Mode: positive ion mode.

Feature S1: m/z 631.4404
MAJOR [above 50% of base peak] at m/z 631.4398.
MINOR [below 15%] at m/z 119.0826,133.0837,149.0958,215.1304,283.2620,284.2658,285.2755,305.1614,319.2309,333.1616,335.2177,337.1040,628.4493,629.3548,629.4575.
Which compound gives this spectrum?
Composition C32H64NaO10+; not identified further. Another ion of the same compound would help confirm this. It comes off at 8.4 min.

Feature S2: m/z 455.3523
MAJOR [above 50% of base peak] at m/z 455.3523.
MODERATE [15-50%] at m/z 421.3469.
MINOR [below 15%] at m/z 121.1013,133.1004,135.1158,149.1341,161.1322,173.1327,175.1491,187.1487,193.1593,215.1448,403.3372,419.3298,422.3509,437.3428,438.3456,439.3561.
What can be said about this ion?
C30H47O3+; most likely C30H46O3 as [M+H]+. No structure assigned. It comes off at 8.1 min.

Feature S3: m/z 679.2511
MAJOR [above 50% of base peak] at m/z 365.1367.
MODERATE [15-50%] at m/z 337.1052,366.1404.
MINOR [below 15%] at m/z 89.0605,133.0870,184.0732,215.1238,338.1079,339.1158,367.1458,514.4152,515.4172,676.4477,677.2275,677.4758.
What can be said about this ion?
No confident formula. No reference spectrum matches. It comes off at 8.1 min.

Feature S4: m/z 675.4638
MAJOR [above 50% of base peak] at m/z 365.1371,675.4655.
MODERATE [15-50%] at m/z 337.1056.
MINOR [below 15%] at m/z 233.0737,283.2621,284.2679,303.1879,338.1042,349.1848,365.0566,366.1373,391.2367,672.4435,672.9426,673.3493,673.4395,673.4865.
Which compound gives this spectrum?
Tentative composition C34H68NaO11+. Another ion of the same compound would help confirm this. It comes off at 8.4 min.

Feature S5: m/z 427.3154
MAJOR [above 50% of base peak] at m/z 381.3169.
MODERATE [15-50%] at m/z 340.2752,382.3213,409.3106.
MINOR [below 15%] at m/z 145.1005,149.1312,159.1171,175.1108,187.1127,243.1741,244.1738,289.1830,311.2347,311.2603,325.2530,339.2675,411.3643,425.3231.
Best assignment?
No confident formula. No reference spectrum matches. It comes off at 8.1 min.

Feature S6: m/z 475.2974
MAJOR [above 50% of base peak] at m/z 251.0474 [C12H12O4P+],307.1110 [C16H20O4P+],363.1733 [C20H28O4P+].
MODERATE [15-50%] at m/z 308.1111,364.1760.
MINOR [below 15%] at m/z 123.1200,147.1179 [C11H15+],161.0981,175.0165,252.0487,365.1763,419.2356 [C24H36O4P+],443.3546,454.3416,455.3437,472.3383,472.3721,473.3391.
Which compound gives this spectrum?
[M+H]+ of C28H43O4P; best candidate, uncertain: bis(2,4-ditert-butylphenyl) hydrogen phosphate, CC(C)(C)c1ccc(OP(=O)(O)Oc2ccc(C(C)(C)C)cc2C(C)(C)C)c(C(C)(C)C)c1. Class: Organic phosphoric acids and derivatives. It comes off at 8.2 min.
Candidates for C28H43O4P [M+H]+, with the chance of each: bis(2,4-ditert-butylphenyl) hydrogen phosphate, CC(C)(C)c1ccc(OP(=O)(O)Oc2ccc(C(C)(C)C)cc2C(C)(C)C)c(C(C)(C)C)c1 0.56; something else 0.44

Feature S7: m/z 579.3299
MAJOR [above 50% of base peak] at m/z 180.9904 [C4H6O6P+],262.9956 [C8H8O8P+].
MODERATE [15-50%] at m/z 235.0003 [C7H8O7P+],244.9843 [C8H6O7P+].
MINOR [below 15%] at m/z 152.9954 [C3H6O5P+],162.9796 [C4H4O5P+],199.0009 [C4H8O7P+],216.9904 [C7H6O6P+],219.0065,237.0527 [C8H14O6P+],263.9996,281.0067,291.0634 [C11H16O7P+],293.1138,319.0576,375.1206,393.1338 [C16H26O9P+],449.1945 [C20H34O9P+].
What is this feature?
Tentative composition C28H52O10P+. It comes off at 8.3 min.

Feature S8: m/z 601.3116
MAJOR [above 50% of base peak] at m/z 601.3112 [C28H51NaO10P+ precursor].
MODERATE [15-50%] at m/z 259.0349 [C8H13NaO6P+],315.0974,545.2498 [C24H43NaO10P+].
MINOR [below 15%] at m/z 177.0291 [C4H11NaO4P+],179.0689 [C8H12NaO3+],241.0227,316.1023,427.1845 [C19H33NaO7P+],443.1785 [C19H33NaO8P+],471.1750 [C20H33NaO9P+],472.1855,499.2440,501.2567 [C23H43NaO8P+],527.2395 [C24H41NaO9P+],528.2421,546.2532,599.4174.
What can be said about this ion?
C28H51NaO10P+; most likely C28H51O10P as [M+Na]+. No structure assigned. It comes off at 8.2 min.

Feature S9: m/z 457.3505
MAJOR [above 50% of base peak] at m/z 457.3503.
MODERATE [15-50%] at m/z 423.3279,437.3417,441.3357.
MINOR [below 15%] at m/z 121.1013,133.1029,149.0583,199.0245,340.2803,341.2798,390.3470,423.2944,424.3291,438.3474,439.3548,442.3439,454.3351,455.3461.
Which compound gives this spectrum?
Losses from the precursor: HF to 437.3417. No confident formula. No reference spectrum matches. It comes off at 8.2 min.

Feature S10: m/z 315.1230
MAJOR [above 50% of base peak] at m/z 149.0595 [C9H9O2+ (piece *CCOC(=O)c1ccccc1)].
MODERATE [15-50%] at m/z 105.0331 [C7H5O+ benzoyl].
MINOR [below 15%] at m/z 106.0371,107.0869,150.0636.
Identity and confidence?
[M+H]+ of C18H18O5, probably Diethylene glycol dibenzoate, O=C(OCCOCCOC(=O)c1ccccc1)c1ccccc1. This scan alone may not settle the call. It comes off at 8.3 min.
Candidates for C18H18O5 [M+H]+, with the chance of each: Diethylene glycol dibenzoate, O=C(OCCOCCOC(=O)c1ccccc1)c1ccccc1 0.76; something else 0.24

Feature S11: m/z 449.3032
MAJOR [above 50% of base peak] at m/z 449.3032 [C28H42NaO3+ precursor].
MINOR [below 15%] at m/z 89.0592,109.1010 [C8H13+],133.0860,143.0701 [C7H11O3+],147.1161,159.1174 [C12H15+],163.1489 [C12H19+],307.2038 [C20H28NaO+],355.1941,362.2625,363.2612,383.3235,389.3441,405.3134 [C27H42NaO+],417.3423,429.3167,447.3070.
Best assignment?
Tentative composition C28H42NaO3+. Another ion of the same compound would help confirm this. It comes off at 8.1 min.

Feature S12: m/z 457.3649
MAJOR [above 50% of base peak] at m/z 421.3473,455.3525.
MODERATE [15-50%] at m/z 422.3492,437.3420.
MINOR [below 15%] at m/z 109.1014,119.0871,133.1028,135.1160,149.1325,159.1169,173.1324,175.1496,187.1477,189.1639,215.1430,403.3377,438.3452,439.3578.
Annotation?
Tentative composition C30H47O3+. The selected precursor is its M+2 isotope peak. It comes off at 8.1 min.

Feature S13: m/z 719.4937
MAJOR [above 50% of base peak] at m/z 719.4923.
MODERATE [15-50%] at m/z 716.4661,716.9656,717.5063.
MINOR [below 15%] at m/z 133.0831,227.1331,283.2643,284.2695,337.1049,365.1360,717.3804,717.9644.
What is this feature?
Tentative composition C36H72NaO12+. It comes off at 8.4 min.

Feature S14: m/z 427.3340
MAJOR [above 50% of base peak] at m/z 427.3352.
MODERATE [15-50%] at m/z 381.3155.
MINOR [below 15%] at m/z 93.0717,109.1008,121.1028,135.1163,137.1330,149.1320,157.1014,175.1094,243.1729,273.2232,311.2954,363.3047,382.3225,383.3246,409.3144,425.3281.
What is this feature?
Low-mass fragments fit 137.1330 C10H17+, 121.1028 C9H13+, 93.0717 C7H9+. No confident formula. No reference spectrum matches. It comes off at 8.0 min.

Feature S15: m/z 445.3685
MAJOR [above 50% of base peak] at m/z 443.3343.
MODERATE [15-50%] at m/z 95.0846 [C7H11+],107.0847 [C8H11+],173.0952 [C12H13O+],175.1109 [C12H15O+],191.1070 [C12H15O2+],287.1998 [C19H27O2+],409.3446 [C29H45O+],427.3575 [C29H47O2+].
MINOR [below 15%] at m/z 109.1000,121.1007 [C9H13+],123.1174 [C9H15+],133.0994,137.1332 [C10H17+],147.1180 [C11H15+],159.1164 [C12H15+],428.3543,442.3256.
What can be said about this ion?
C29H49O3+; most likely C29H48O3 as [M+H]+. No structure assigned. Class: Steroids and steroid derivatives. It comes off at 8.3 min.

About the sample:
Organism or sample type: Homo sapiens
Mass spectrometer: maXis
Preparation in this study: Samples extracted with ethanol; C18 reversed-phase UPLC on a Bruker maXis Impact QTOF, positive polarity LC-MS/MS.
Clinical group: healthy late preterm infant
Material: oral cavity swab
Method: C18 RP-UPLC maXis Impact positive mode
Repository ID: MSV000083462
